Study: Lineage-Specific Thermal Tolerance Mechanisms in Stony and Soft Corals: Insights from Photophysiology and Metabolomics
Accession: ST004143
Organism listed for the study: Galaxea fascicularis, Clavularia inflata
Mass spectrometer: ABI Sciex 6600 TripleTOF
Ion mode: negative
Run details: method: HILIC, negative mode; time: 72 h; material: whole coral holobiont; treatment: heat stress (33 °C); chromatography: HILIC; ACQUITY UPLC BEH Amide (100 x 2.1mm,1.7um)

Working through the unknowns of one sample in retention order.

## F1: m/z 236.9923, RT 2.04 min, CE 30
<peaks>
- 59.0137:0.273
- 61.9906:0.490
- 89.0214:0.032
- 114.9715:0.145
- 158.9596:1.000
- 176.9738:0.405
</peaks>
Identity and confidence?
Likely inorganic or metal-containing ion.

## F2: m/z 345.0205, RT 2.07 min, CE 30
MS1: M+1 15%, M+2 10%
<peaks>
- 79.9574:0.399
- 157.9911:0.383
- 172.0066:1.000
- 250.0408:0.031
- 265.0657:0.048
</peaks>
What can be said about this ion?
The ion at 172.0066 would be the monomer if this is a proton-bound dimer. Candidate ion formulas, none certain: C12H13N2O6S2- 0.51. Top candidate: [M-H]- of C12H14N2O6S2. If C12H13N2O6S2-: peaks explained: 265.0657 C12H13N2O3S-, 172.0066 C6H6NO3S-, 157.9911 C5H4NO3S-.

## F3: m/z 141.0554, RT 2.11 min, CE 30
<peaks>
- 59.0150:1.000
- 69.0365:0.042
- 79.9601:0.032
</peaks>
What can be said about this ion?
C7H9O3-; most likely C7H10O3 as [M-H]-. No structure assigned. The spectrum may be mixed.
Peak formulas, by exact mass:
- 59.0150: C2H3O2- loss of C5H6O

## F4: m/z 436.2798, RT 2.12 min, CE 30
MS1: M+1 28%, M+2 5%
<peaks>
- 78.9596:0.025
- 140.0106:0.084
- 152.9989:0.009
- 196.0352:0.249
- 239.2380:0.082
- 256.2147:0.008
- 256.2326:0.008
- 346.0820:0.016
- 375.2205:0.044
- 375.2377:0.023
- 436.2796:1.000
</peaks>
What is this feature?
Composition C21H43NO6P-; not identified further.

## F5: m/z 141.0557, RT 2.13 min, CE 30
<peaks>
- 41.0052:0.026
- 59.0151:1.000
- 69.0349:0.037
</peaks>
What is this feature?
C7H9O3-; most likely C7H10O3 as [M-H]-. No structure assigned. The spectrum may be mixed.
Peak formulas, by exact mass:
- 59.0151: C2H3O2- loss of C5H6O

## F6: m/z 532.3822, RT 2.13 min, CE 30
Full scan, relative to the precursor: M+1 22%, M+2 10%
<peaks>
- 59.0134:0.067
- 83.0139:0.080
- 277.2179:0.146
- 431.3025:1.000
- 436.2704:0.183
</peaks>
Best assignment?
Candidate ion formulas, none certain: C28H54NO8- 0.62. Top candidate: [M-H]- of C28H55NO8. If C28H54NO8-: fragments: 431.3025 C23H43O7-, 277.2179 C18H29O2-, 83.0139 C4H3O2-, 59.0134 C2H3O2-.

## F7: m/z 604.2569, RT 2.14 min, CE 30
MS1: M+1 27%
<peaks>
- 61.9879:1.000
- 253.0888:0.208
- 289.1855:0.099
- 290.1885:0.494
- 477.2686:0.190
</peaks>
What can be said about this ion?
Candidate ion formulas, none certain: C27H42NO14- 0.57.

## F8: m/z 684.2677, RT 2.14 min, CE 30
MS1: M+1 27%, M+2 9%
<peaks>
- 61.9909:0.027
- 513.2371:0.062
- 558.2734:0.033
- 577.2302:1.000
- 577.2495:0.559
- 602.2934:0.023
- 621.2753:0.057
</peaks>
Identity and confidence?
Candidate ion formulas, none certain: C39H43NO8P- 0.22.
